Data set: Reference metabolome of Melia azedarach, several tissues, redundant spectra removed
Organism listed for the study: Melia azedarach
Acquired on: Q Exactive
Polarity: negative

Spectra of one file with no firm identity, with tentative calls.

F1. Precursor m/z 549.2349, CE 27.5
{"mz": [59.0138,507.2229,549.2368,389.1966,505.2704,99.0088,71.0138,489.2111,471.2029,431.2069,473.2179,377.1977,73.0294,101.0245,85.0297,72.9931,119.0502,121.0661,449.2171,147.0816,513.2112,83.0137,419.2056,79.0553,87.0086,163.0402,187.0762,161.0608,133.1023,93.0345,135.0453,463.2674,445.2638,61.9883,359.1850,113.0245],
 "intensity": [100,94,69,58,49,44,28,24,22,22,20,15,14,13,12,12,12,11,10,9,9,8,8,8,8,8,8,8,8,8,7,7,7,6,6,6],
 "label": ["C2H3O2-","","C28H37O11- (precursor)","","","C4H3O3-","C3H3O2-","","C26H31O8-","","C26H33O8-","C21H29O6-","C3H5O2-","C4H5O3-","C4H5O2-","C2HO3-","C8H7O-","C8H9O-","","C10H11O-","","C4H3O2-","","C6H7-","C3H3O3-","C9H7O3-","C12H11O2-","C10H9O2-","C10H13-","C6H5O-","C8H7O2-","","","","","C5H5O3-"]}
ID: Ion formula probably C28H37O11-.

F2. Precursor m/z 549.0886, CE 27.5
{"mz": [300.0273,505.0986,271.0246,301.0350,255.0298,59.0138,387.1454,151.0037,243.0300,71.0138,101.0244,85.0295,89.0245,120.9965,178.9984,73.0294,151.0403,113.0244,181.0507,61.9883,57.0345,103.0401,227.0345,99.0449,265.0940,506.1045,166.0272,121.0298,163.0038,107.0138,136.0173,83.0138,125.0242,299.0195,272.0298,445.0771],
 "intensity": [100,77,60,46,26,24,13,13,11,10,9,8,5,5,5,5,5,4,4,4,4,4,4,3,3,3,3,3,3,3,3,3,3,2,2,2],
 "label": ["","C23H21O13-","","","","C2H3O2-","","","C13H7O5-","C3H3O2-","C4H5O3-","C4H5O2-","C3H5O3-","","","C3H5O2-","C8H7O3-","C5H5O3-","C9H9O4-","","C3H5O-","C4H7O3-","","","","","","","","","","","","","",""]}
ID: Likely formula C24H22O15 ([M-H]-, ion C24H21O15-). Class: Flavonoids.
Chance of each structure for C24H22O15 [M-H]-: Quercetin 3-O-malonylglucoside, O=C(O)CC(=O)OCC1OC(Oc2c(-c3ccc(O)c(O)c3)oc3cc(O)cc(O)c3c2=O)C(O)C(O)C1O 30%; O=C(O)CC(=O)OC1C(Oc2c(-c3ccc(O)c(O)c3)oc3cc(O)cc(O)c3c2=O)OC(CO)C(O)C1O 8%; O=C(O)CC(=O)OC1C(O)C(CO)OC(Oc2c(-c3ccc(O)c(O)c3)oc3cc(O)cc(O)c3c2=O)C1O 6%; not listed 56%

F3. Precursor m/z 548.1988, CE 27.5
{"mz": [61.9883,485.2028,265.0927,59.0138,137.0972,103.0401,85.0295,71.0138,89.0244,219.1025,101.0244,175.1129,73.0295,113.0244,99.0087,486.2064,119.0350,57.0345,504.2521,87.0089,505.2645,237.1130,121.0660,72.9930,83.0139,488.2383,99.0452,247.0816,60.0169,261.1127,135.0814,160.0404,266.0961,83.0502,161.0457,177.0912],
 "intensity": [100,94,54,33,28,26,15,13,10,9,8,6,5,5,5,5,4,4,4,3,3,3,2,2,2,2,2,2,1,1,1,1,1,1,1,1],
 "label": ["","","C10H17O8-","C2H3O2-","C9H13O-","C4H7O3-","C4H5O2-","C3H3O2-","C3H5O3-","C13H15O3-","C4H5O3-","C12H15O-","C3H5O2-","C5H5O3-","C4H3O3-","","C4H7O4-","","","","","","","","","","","","","","","","","","",""]}
ID: Ion formula probably C23H34NO14-.

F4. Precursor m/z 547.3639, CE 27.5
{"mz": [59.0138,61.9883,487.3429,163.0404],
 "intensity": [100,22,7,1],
 "label": ["C2H3O2-","","C30H47O5-",""]}
ID: Ion formula probably C32H51O7-.

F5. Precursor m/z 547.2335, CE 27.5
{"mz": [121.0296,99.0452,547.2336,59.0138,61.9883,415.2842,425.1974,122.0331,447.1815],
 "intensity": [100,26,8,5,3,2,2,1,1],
 "label": ["C7H5O2-","C5H7O2-","C32H35O8- (precursor)","C2H3O2-","","","","",""]}
ID: Likely formula C32H36O8 ([M-H]-, ion C32H35O8-).

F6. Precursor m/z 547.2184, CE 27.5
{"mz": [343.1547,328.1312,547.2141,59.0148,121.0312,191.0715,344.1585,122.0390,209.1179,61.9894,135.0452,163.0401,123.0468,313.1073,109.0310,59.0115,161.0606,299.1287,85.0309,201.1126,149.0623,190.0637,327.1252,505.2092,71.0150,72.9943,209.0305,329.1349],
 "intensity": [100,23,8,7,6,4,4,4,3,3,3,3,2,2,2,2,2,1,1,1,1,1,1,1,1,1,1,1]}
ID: Likely formula C28H36O11 ([M-H]-, ion C28H35O11-).

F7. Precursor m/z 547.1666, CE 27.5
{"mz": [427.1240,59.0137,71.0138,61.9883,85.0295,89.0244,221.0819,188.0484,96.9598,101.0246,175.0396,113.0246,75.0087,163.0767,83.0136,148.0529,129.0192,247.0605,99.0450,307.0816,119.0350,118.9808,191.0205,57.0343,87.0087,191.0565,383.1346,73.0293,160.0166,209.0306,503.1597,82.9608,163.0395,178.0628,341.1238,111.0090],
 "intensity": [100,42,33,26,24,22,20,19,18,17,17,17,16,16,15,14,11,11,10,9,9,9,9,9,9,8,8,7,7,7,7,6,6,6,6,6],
 "label": ["","C2H3O2-","C3H3O2-","","C4H5O2-","C3H5O3-","C12H13O4-","C11H8O3-•","","C4H5O3-","C10H7O3-","C5H5O3-","C2H3O3-","C10H11O2-","C4H3O2-","C9H8O2-•","C5H5O4-","","C5H7O2-","","C4H7O4-","","C6H7O7-","C3H5O-","C3H3O3-","C7H11O6-","C18H23O9-","C3H5O2-","","C6H9O8-","","","","","","C5H3O3-"]}
ID: Ion formula probably C23H31O15-.

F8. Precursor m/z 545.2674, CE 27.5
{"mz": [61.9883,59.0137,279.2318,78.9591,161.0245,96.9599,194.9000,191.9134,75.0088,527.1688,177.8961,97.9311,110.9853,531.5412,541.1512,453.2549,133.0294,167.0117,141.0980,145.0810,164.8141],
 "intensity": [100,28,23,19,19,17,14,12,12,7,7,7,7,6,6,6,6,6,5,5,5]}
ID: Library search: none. No formula scored well. Small ions: 75.0088 C2H3O3-, 59.0137 C2H3O2-.

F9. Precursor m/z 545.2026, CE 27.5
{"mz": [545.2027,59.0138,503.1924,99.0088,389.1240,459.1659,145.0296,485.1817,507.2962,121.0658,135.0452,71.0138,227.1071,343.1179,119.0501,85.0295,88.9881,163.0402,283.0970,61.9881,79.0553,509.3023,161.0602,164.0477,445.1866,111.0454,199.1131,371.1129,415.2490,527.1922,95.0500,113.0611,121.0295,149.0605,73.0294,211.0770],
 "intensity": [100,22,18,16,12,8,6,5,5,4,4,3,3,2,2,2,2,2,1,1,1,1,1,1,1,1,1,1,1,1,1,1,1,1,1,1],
 "label": ["C28H33O11- (precursor)","C2H3O2-","C26H31O10-","C4H3O3-","C20H21O8-","C24H27O9-","C9H5O2-","C26H29O9-","","C8H9O-","C8H7O2-","C3H3O2-","","","C8H7O-","C4H5O2-","C2HO4-","C9H7O3-","","","C6H7-","","","","C24H29O8-","C6H7O2-","C14H15O-","","","C28H31O10-","C6H7O-","C6H9O2-","C7H5O2-","C9H9O2-","C3H5O2-","C14H11O2-"]}
ID: Ion formula probably C28H33O11-.

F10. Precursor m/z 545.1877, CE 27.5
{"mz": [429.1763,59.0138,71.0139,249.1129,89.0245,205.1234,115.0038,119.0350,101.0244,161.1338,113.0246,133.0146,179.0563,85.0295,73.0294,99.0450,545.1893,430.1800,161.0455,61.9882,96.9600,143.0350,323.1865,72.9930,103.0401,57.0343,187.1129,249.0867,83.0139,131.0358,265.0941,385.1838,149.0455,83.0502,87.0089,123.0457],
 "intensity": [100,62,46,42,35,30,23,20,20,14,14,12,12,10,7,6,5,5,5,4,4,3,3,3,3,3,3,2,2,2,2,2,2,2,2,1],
 "label": ["","C2H3O2-","C3H3O2-","","C3H5O3-","C13H17O2-","C4H3O4-","C4H7O4-","C4H5O3-","C12H17-","C5H5O3-","C4H5O5-","C6H11O6-","C4H5O2-","C3H5O2-","C5H7O2-","C24H33O14- (precursor)","","C6H9O5-","","","","","","","","","","","","","","","","",""]}
ID: Ion formula C24H33O14-; adduct and structure open.

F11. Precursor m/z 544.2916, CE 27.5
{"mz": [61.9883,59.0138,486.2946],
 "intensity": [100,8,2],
 "label": ["","C2H3O2-",""]}
ID: Ion formula probably C30H42NO8-.

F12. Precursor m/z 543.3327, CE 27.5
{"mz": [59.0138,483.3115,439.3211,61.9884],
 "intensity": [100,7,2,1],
 "label": ["C2H3O2-","C30H43O5-","",""]}
ID: Likely formula C32H48O7 ([M-H]-, ion C32H47O7-).
Chance of each structure for C32H48O7 [M-H]-: Acantrifoic acid A, C=C(CO)C1CCC2(C(=O)O)CCC3(C)C(CCC4C5(C)CCC(OC(C)=O)C(C)(C(=O)O)C5CCC43C)C12 11%; not listed 89%

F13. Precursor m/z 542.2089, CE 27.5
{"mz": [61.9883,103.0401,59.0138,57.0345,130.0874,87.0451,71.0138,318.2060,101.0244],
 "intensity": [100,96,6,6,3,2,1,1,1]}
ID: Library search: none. Tentative formulas, best first: C21H36NO15- (score 0.88, explains 100%); C34H28N3O4- (score 0.10, explains 97%). Assuming C21H36NO15-: assigned ions: 103.0401 C4H7O3-, 59.0138 C2H3O2-, 57.0345 C3H5O-.

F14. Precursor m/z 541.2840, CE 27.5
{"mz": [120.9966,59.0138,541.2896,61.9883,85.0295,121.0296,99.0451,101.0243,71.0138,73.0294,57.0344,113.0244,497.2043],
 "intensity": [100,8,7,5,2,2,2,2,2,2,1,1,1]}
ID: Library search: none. Tentative formulas, best first: C28H45O8S- (score 0.48, explains 88%). Small ions: 59.0138 C2H3O2-.

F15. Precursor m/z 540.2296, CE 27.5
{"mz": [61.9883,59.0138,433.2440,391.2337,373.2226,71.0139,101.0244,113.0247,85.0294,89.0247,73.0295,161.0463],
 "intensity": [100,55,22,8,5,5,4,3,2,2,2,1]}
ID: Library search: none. Tentative formulas, best first: C26H40NO7P2- (score 0.27, explains 100%). Small ions: 59.0138 C2H3O2-.

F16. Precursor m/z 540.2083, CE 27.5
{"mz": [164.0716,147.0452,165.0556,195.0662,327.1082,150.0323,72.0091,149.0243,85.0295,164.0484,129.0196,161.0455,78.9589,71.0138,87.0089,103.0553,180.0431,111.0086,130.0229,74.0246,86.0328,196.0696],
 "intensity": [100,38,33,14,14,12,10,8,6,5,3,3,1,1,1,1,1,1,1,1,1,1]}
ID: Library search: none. No formula scored well. Small ions: 149.0243 C8H5O3-, 85.0295 C4H5O2-, 72.0091 C2H2NO2-.
